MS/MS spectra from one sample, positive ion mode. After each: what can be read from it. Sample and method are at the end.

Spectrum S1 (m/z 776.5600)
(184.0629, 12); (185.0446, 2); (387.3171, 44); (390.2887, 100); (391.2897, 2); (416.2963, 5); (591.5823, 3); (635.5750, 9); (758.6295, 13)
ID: The ion is C45H79NO7P+. Class: Glycerophospholipids. A better scan would help confirm this. Confidence 0.97. Elutes at 2650 s.
Assigned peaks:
- 635.5750 C44H75O2+

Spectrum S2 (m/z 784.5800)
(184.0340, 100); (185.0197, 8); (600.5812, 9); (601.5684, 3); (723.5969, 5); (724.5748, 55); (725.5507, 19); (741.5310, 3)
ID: Ion formula probably C44H83NO8P+. A better scan would help confirm this. Elutes at 2697 s.

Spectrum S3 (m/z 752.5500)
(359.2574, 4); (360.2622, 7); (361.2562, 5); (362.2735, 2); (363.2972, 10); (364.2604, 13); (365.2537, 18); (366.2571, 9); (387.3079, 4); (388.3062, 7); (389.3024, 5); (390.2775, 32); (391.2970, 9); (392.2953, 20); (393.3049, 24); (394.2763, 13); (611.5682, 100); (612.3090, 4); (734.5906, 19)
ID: Ion formula probably C43H77NO7P+. The selected precursor is its M+2 isotope peak. Confidence 0.66. Elutes at 2699 s.

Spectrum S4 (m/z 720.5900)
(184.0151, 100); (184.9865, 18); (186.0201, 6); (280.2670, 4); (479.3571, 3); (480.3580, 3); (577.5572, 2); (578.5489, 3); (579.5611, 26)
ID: Tentative formulas, best first: C40H83NO7P+ (score 0.53, explains 78%). The first would be C40H82NO7P as [M+H]+. Elutes at 2768 s.

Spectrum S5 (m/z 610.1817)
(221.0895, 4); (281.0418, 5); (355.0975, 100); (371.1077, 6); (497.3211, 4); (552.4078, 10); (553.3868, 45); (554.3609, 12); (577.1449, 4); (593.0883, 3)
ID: Likely siloxane background ion. A better scan would help confirm this. Confidence 0.93. Elutes at 2829 s.

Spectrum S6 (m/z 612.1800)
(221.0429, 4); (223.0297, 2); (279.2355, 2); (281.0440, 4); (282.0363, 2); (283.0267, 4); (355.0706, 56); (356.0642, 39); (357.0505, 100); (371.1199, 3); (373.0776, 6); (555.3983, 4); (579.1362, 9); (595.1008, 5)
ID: Likely siloxane background ion. A better scan would help confirm this. Confidence 0.84. Elutes at 2838 s.

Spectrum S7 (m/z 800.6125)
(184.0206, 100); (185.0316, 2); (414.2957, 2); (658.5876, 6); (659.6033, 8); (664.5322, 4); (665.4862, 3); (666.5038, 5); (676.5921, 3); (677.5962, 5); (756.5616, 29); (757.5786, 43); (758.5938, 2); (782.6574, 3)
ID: Ion formula probably C45H87NO8P+. A better scan would help confirm this. Elutes at 2867 s.

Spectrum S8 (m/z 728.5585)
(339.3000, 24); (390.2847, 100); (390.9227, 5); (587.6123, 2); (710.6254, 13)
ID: Ion formula probably C41H79NO7P+. Elutes at 2871 s.

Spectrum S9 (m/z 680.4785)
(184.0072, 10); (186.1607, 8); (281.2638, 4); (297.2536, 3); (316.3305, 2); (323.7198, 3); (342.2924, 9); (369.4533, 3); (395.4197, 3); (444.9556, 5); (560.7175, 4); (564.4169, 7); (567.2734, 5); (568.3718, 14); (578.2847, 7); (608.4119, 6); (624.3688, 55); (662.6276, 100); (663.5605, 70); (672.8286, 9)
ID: Ion formula probably C42H67NO4P+. This ion alone may not settle the call. Some main peaks are unassigned, so the spectrum may be mixed. Elutes at 2882 s.

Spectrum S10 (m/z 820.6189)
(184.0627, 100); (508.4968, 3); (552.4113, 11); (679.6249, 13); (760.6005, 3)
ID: Ion formula probably C48H87NO7P+. Some main peaks are unassigned, so the spectrum may be mixed. Elutes at 2887 s.

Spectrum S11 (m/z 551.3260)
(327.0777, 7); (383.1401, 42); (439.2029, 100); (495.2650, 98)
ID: Tentatively bis(2,4-ditert-butylphenyl) phenyl phosphate, CC(C)(C)c1ccc(OP(=O)(Oc2ccccc2)Oc2ccc(C(C)(C)C)cc2C(C)(C)C)c(C(C)(C)C)c1 or a related isomer (C34H47O4P, [M+H]+). Class: Organic phosphoric acids and derivatives. Confidence 0.52. Elutes at 2898 s.
Possible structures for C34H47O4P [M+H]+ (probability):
- 0.34 bis(2,4-ditert-butylphenyl) phenyl phosphate, CC(C)(C)c1ccc(OP(=O)(Oc2ccccc2)Oc2ccc(C(C)(C)C)cc2C(C)(C)C)c(C(C)(C)C)c1
- 0.66 not listed
Assigned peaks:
- 327.0777 C18H16O4P+
- 383.1401 C22H24O4P+
- 439.2029 C26H32O4P+
- 495.2650 C30H40O4P+ (C4H8 lost)

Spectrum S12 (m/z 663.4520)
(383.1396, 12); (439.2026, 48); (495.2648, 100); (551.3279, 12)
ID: Likely Tris(2,4-di-tert-butylphenyl)phosphate, CC(C)(C)c1ccc(OP(=O)(Oc2ccc(C(C)(C)C)cc2C(C)(C)C)Oc2ccc(C(C)(C)C)cc2C(C)(C)C)c(C(C)(C)C)c1 or a close isomer (C42H63O4P, [M+H]+). Class: Organic phosphoric acids and derivatives. Confidence 0.83. Elutes at 2935 s.
Possible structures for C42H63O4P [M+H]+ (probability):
- 0.43 Tris(2,4-di-tert-butylphenyl)phosphate, CC(C)(C)c1ccc(OP(=O)(Oc2ccc(C(C)(C)C)cc2C(C)(C)C)Oc2ccc(C(C)(C)C)cc2C(C)(C)C)c(C(C)(C)C)c1
- 0.03 tris(3,5-ditert-butylphenyl) phosphate, CC(C)(C)c1cc(OP(=O)(Oc2cc(C(C)(C)C)cc(C(C)(C)C)c2)Oc2cc(C(C)(C)C)cc(C(C)(C)C)c2)cc(C(C)(C)C)c1
- 0.54 not listed
Assigned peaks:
- 383.1396 C22H24O4P+
- 439.2026 C26H32O4P+
- 495.2648 C30H40O4P+
- 551.3279 C34H48O4P+

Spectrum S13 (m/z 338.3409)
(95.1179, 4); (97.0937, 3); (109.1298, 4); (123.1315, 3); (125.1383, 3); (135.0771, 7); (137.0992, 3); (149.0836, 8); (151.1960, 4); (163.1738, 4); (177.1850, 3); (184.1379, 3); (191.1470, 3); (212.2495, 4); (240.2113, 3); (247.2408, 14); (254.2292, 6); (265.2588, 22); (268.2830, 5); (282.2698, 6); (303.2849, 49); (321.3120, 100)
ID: The ion is C22H44NO+. A better scan would help confirm this. Elutes at 2941 s.

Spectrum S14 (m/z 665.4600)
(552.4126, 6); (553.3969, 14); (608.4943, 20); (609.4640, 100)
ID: Ion formula probably C42H64O4P+. The selected precursor is its M+2 isotope peak. Elutes at 2946 s.

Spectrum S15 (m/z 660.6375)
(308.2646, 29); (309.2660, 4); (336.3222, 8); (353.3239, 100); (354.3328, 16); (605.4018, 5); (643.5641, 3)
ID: Ion formula probably C42H82N3O2+. A better scan would help confirm this. Some main peaks are unassigned, so the spectrum may be mixed. Elutes at 3024 s.

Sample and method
Organism or sample type: Homo sapiens
Acquired on: LTQ Orbitrap Velos
Preparation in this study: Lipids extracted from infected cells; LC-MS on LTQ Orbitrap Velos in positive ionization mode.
This injection: strain: 2B4; time: 48 h post-infection; method: lipidomics, positive ionization, LTQ Orbitrap Velos; treatment: icSARS-CoV infection; dose: MOI 5; material: cells
Study: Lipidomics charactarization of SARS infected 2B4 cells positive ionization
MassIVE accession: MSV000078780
